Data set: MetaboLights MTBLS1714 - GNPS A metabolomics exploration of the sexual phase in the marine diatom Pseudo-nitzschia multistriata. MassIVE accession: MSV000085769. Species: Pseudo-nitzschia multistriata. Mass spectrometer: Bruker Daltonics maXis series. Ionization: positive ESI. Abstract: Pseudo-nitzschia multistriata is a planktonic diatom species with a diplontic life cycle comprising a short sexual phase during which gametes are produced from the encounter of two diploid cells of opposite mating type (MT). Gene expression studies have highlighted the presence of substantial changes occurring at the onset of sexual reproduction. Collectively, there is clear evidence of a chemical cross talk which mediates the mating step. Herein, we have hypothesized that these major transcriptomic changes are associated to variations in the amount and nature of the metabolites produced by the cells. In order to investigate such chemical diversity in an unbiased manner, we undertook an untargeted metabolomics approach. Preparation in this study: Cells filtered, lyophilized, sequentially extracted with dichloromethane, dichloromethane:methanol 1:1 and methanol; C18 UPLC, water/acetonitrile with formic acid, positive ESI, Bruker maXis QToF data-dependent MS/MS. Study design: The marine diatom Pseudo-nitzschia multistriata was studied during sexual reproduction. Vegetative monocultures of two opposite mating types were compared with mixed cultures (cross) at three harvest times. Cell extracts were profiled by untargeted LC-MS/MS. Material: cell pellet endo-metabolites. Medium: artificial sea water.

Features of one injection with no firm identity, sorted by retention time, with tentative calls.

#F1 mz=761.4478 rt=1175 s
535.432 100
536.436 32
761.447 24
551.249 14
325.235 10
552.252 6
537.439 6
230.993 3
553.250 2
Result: A weak lead: SQDG 28:0, C37H70O12S, [M+Na]+. This scan alone may not settle the call. Confidence 0.62.
Fragment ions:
  761.447 = C37H70NaO12S+ precursor
  551.249 = C23H44NaO11S+
  325.235 = C17H34NaO4+

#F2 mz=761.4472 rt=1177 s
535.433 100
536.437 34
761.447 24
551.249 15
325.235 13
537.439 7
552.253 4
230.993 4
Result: A weak lead: SQDG 28:0, C37H70O12S, [M+Na]+. This scan alone may not settle the call. Confidence 0.63.
Fragment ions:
  761.447 = C37H70NaO12S+ precursor
  551.249 = C23H44NaO11S+
  325.235 = C17H34NaO4+

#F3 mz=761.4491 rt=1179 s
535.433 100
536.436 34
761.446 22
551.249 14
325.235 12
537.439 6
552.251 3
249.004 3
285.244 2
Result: A weak lead: SQDG 28:0, C37H70O12S, [M+Na]+. Confidence 0.68.
Fragment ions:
  761.446 = C37H70NaO12S+ precursor
  551.249 = C23H44NaO11S+
  325.235 = C17H34NaO4+

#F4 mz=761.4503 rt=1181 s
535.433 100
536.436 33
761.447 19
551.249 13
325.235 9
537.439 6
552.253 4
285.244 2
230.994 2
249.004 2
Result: A weak lead: SQDG 28:0, C37H70O12S, [M+Na]+. Confidence 0.67.
Fragment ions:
  761.447 = C37H70NaO12S+ precursor
  551.249 = C23H44NaO11S+
  325.235 = C17H34NaO4+

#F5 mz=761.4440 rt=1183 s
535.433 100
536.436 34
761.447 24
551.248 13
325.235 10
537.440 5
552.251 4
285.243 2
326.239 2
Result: A weak lead: SQDG 28:0, C37H70O12S, [M+Na]+. This scan alone may not settle the call. Confidence 0.58.
Fragment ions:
  761.447 = C37H70NaO12S+ precursor
  551.248 = C23H44NaO11S+
  325.235 = C17H34NaO4+

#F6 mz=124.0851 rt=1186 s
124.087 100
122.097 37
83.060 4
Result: Likely formula C6H9N3 ([M+H]+, ion C6H10N3+).

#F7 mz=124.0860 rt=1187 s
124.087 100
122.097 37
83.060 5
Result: Likely formula C6H9N3 ([M+H]+, ion C6H10N3+).

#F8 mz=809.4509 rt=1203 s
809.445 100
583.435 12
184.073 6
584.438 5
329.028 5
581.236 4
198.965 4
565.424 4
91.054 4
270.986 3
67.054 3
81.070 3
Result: Low-mass fragments fit 91.054 C7H7+, 81.070 C6H9+, 67.054 C5H7+.

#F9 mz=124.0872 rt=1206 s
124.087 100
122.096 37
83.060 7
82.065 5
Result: Best ion formula, uncertain: C6H10N3+.

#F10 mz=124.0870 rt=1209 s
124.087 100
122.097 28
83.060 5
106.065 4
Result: Best ion formula, uncertain: C6H10N3+.

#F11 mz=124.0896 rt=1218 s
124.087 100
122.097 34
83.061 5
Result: Best ion formula, uncertain: C6H10N3+.

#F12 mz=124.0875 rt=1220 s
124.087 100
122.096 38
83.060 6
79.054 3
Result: Best ion formula, uncertain: C6H10N3+.

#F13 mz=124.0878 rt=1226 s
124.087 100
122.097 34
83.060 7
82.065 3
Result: Best ion formula, uncertain: C6H10N3+.

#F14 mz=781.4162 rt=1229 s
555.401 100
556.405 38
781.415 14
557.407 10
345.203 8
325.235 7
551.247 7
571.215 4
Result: Best ion formula, uncertain: C44H61O12+. This ion alone may not settle the call. Confidence 0.79.
Fragment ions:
  781.415 = C44H61O12+ precursor
  555.401 = C42H51+
  551.247 = C28H39O11+

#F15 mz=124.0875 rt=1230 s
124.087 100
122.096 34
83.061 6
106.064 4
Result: Likely formula C6H9N3 ([M+H]+, ion C6H10N3+).

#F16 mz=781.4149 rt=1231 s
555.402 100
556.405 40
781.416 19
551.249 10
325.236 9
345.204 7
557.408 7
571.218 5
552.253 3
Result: Best ion formula, uncertain: C44H61O12+. This ion alone may not settle the call. Confidence 0.72.
Fragment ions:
  781.416 = C44H61O12+ precursor
  571.218 = C30H35O11+
  555.402 = C42H51+
  551.249 = C28H39O11+

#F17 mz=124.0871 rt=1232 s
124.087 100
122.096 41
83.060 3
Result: Best ion formula, uncertain: C6H10N3+.

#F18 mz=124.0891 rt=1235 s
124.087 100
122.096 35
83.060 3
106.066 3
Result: Likely formula C6H9N3 ([M+H]+, ion C6H10N3+).

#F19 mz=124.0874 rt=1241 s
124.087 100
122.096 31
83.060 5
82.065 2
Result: Best ion formula, uncertain: C6H10N3+.

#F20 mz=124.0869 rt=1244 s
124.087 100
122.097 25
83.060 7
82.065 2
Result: Likely formula C6H9N3 ([M+H]+, ion C6H10N3+).

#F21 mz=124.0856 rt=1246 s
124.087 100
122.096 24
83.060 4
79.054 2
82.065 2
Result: Likely formula C6H9N3 ([M+H]+, ion C6H10N3+).

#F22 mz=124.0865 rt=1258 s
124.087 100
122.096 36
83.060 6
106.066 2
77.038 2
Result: Likely formula C6H9N3 ([M+H]+, ion C6H10N3+).

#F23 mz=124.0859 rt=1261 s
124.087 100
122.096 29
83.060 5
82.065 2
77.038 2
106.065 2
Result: Likely formula C6H9N3 ([M+H]+, ion C6H10N3+).

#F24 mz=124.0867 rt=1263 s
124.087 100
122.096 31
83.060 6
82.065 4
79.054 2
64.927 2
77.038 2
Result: Best ion formula, uncertain: C6H10N3+.

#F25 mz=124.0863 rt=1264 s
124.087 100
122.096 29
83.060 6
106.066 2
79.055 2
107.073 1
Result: The ion is C6H10N3+. This scan alone may not settle the call.

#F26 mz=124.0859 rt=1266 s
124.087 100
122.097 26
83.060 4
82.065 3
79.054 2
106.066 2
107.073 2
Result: Low-mass fragments fit 83.060 C4H7N2+, 82.065 C5H8N+, 79.054 C6H7+.

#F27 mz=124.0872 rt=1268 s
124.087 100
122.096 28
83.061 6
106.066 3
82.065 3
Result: Best ion formula, uncertain: C6H10N3+.

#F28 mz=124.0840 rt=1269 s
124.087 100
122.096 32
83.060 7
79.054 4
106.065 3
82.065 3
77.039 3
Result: Unknown.

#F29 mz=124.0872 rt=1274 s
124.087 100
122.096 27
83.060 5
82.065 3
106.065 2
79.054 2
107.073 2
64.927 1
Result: Best ion formula, uncertain: C6H10N3+.
